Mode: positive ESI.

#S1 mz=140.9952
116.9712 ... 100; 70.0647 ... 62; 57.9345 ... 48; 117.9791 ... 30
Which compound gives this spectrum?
Reads as inorganic or metal-containing ion. Confidence 0.80. The spectrum may be mixed. Retention time: 520 s. CE 35.

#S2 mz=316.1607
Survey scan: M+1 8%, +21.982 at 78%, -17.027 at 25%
84.0439 ... 100 = C4H6NO+; 129.0652 ... 30 = C5H9N2O2+ (loss of C7H13N3O3); 128.0812 ... 24 = C5H10N3O+ (loss of C7H12N2O4); 171.0757 ... 22 = C7H11N2O3+ (loss of C5H11N3O2); 101.0704 ... 22 = C4H9N2O+
146.0919 ... 15 = C5H12N3O2+ (loss of C7H10N2O3); 111.0981 ... 7; 191.8008 ... 7; 260.8466 ... 7
What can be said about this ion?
Likely N2-Acetyl-glutaminyl-glutamamide, CC(=O)NC(CCC(N)=O)C(=O)NC(CCC(N)=O)C(N)=O or a close isomer (C12H21N5O5, [M+H]+). Class: Carboxylic acids and derivatives. Confidence 0.77. Retention time: 520 s. CE 35.
Candidates for C12H21N5O5 [M+H]+, with the chance of each: N2-Acetyl-glutaminyl-glutamamide, CC(=O)NC(CCC(N)=O)C(=O)NC(CCC(N)=O)C(N)=O, p=0.77; something else, p=0.23

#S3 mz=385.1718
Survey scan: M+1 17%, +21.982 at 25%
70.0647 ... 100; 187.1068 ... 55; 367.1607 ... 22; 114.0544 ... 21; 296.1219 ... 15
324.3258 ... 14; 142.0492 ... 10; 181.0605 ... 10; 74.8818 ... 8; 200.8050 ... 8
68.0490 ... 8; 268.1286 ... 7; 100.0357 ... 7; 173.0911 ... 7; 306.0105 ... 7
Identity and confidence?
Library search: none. No confident formula. Precursor loses H2O to 367.1607. Retention time: 520 s. CE 35.

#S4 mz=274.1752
72.0803 ... 100 = C4H10N+; 171.1484 ... 33 = C9H19N2O+ (loss of C3H5NO3); 86.0596 ... 17 = C4H8NO+ (loss of C8H16N2O3); 203.1018 ... 14 = C8H15N2O4+ (loss of C4H9N); 175.1064 ... 11 = C7H15N2O3+ (loss of C5H9NO)
224.0192 ... 7; 153.1885 ... 6; 198.9305 ... 5; 179.0898 ... 5; 148.8630 ... 5
108.0117 ... 5
What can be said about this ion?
[M+H]+ of C12H23N3O4; a weak lead is Val-Val-Gly, CC(C)C(N)C(=O)NC(C(=O)NCC(=O)O)C(C)C or something close to it. Confidence 0.55. Retention time: 521 s. CE 35.
Candidates for C12H23N3O4 [M+H]+, with the chance of each: Val-Val-Gly, CC(C)C(N)C(=O)NC(C(=O)NCC(=O)O)C(C)C, p=0.55; something else, p=0.45

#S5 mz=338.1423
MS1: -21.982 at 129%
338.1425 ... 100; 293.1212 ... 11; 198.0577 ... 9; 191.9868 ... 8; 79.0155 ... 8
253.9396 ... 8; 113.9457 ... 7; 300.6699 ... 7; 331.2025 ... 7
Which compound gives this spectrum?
Tentative composition C12H21N5NaO5+. A better scan would help confirm this. Retention time: 521 s. CE 35.

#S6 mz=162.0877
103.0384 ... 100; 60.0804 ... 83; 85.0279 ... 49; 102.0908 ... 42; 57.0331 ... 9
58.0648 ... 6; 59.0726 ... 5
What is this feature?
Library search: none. No confident formula. The spectrum may be mixed. Retention time: 521 s. CE 35.

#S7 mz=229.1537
229.1538 ... 100 = C11H21N2O3+ (precursor); 70.0647 ... 38 = C4H8N+ (loss of C7H13NO3); 142.0856 ... 31 = C7H12NO2+ (loss of C4H9NO); 60.0803 ... 8 = C3H10N+ (loss of C8H11NO3); 74.9212 ... 8
112.8394 ... 8; 92.0953 ... 7; 195.1731 ... 7; 76.0897 ... 7; 97.1365 ... 7
108.8750 ... 7; 55.0687 ... 7; 83.9998 ... 6; 137.8965 ... 6
What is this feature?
[M]+ of C11H21N2O3; best candidate, uncertain: Tmap, CC(C(=O)N1CCCC1C(=O)[O-])[N+](C)(C)C. Class: Carboxylic acids and derivatives. A better scan would help confirm this. Confidence 0.65. Retention time: 521 s. CE 35.
Candidates for C11H20N2O3 [M]+, with the chance of each: Tmap, CC(C(=O)N1CCCC1C(=O)[O-])[N+](C)(C)C, p=0.65; something else, p=0.35

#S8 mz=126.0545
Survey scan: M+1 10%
126.0543 ... 100 = C6H8NO2+ (precursor); 84.9592 ... 28; 56.9644 ... 14; 80.0490 ... 10 = C5H6N+ (loss of CH2O2); 53.0382 ... 10 = C4H5+ (loss of C2H3NO2)
81.0330 ... 9 = C5H5O+ (loss of CH3NO); 56.0491 ... 8 = C3H6N+ (loss of C3H2O2); 108.0437 ... 7 = C6H6NO+ (loss of H2O); 71.0123 ... 6 = C3H3O2+ (loss of C3H5N); 102.9696 ... 5
70.0647 ... 5 = C4H8N+ (loss of C2O2); 54.0335 ... 4 = C3H4N+ (loss of C3H4O2); 55.0175 ... 3 = C3H3O+ (loss of C3H5NO); 55.0539 ... 3 = C4H7+ (loss of C2HNO2); 51.0475 ... 3
99.9586 ... 3; 109.0278 ... 3 = C6H5O2+ (loss of NH3); 121.9159 ... 2
What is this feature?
Composition C6H8NO2+; not identified further. May be an in-source fragment. Confidence 0.98. Retention time: 523 s. CE 35.

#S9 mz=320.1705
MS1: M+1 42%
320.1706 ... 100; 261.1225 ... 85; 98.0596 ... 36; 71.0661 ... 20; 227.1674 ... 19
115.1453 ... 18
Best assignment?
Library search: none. No confident formula. Retention time: 523 s. CE 35.

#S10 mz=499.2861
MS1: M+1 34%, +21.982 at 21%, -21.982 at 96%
230.1124 ... 100 = C9H16N3O4+; 173.0914 ... 99 = C7H13N2O3+; 499.2870 ... 95 = C22H39N6O7+ (precursor); 70.0647 ... 68 = C4H8N+; 127.0856 ... 50 = C6H11N2O+
155.0806 ... 46 = C7H11N2O2+; 86.0960 ... 41 = C5H12N+; 215.1275 ... 36; 98.9706 ... 36; 105.0691 ... 35 = C8H9+
84.0496 ... 34; 206.9852 ... 32; 89.0692 ... 29
Best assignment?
Tentative composition C22H39N6O7+. A better scan would help confirm this. Confidence 0.72. Retention time: 524 s. CE 35.
Candidates for C22H38N6O7 [M+H]+, with the chance of each: CC(NC(=O)C(NC(=O)CNC(=O)C(N)C(C)C)C(C)C)C(=O)N1CCCC1C(=O)NCC(=O)O, p=0.21; something else, p=0.79

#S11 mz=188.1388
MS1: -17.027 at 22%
86.0959 ... 100 = C5H12N+ (loss of C3H6N2O2); 84.0803 ... 51 = C5H10N+ (loss of C3H8N2O2); 143.1171 ... 34 = C7H15N2O+ (loss of CH3NO); 188.1387 ... 26 = C8H18N3O2+ (precursor); 160.1436 ... 17 = C7H18N3O+ (loss of CO)
122.9894 ... 16; 53.0245 ... 15; 82.9672 ... 15; 59.0108 ... 14
Which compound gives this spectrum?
C8H18N3O2+; most likely C8H17N3O2 as [M+H]+. No structure assigned. Class: Carboxylic acids and derivatives. Confidence 0.87. Retention time: 525 s. CE 35.
Candidates for C8H17N3O2 [M+H]+, with the chance of each: NCCCCCNC(=O)CNC=O (in silico), p=0.08; 2-amino-N-(5-formamidopentyl)acetamide, NCC(=O)NCCCCCNC=O, p=0.07; something else, p=0.85

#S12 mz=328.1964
70.0647 ... 100 = C4H8N+; 112.0751 ... 87 = C6H10NO+; 129.1016 ... 83 = C6H13N2O+ (loss of C8H13N3O3); 75.0255 ... 35; 155.0808 ... 34 = C7H11N2O2+ (loss of C7H15N3O2)
127.0857 ... 33 = C6H11N2O+; 117.0725 ... 32; 93.0360 ... 29; 82.0913 ... 26; 133.0848 ... 23
61.0526 ... 23; 140.0698 ... 21 = C7H10NO2+ (loss of C7H16N4O2); 132.9746 ... 19; 74.9438 ... 18
Identity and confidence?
Tentative composition C14H26N5O4+. Confidence 0.53. The spectrum may be mixed. Retention time: 525 s. CE 35.

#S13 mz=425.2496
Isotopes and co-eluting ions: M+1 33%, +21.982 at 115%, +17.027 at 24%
70.0647 ... 100 = C4H8N+; 129.1016 ... 66 = C6H13N2O+; 226.1178 ... 47 = C10H16N3O3+ (loss of C9H17N3O2); 297.1914 ... 35 = C14H25N4O3+ (loss of C5H8N2O2); 354.1761 ... 33 = C15H24N5O5+ (loss of C4H9N)
141.1020 ... 30 = C7H13N2O+; 425.2495 ... 27 = C19H33N6O5+ (precursor); 297.1559 ... 24 = C15H23NO5+•; 90.9760 ... 19; 117.0173 ... 19 = C4H5O4+
114.8470 ... 19; 363.2692 ... 17; 400.8875 ... 16; 139.9015 ... 15
Identity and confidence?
C19H33N6O5+; most likely C19H32N6O5 as [M+H]+. No structure assigned. A better scan would help confirm this. Confidence 0.88. Retention time: 526 s. CE 35.

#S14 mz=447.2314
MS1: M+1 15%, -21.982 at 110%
447.2316 ... 100 = C19H32N6NaO5+ (precursor); 348.1631 ... 12 = C14H23N5NaO4+ (loss of C5H9NO); 291.1411 ... 8 = C12H20N4NaO3+ (loss of C7H12N2O2); 319.1716 ... 5; 297.7177 ... 4
385.0212 ... 4; 170.1310 ... 4; 242.1594 ... 4 = C10H20N5O2+; 388.1884 ... 3; 111.1178 ... 3
What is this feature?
C19H32N6NaO5+; most likely C19H32N6O5 as [M+Na]+. No structure assigned. This ion alone may not settle the call. Confidence 0.88. Retention time: 526 s. CE 35.

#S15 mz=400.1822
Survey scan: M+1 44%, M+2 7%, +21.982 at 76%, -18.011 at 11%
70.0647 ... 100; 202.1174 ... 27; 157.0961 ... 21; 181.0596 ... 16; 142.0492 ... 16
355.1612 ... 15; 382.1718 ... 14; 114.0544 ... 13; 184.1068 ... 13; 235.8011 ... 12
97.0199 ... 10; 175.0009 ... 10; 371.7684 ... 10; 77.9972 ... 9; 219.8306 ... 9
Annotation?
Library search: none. No confident formula. Precursor loses H2O to 382.1718, CH3NO to 355.1612. Retention time: 527 s. CE 35.

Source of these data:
Species: Homo sapiens
MS platform: Obitrap ID-X Tribrid
Clinical group: deceased body donor
Time: 790 days post-mortem
Material: tibial bone
Method: HILIC, positive ESI, metabolomics
Decomposition stage: Skeletonised
Study: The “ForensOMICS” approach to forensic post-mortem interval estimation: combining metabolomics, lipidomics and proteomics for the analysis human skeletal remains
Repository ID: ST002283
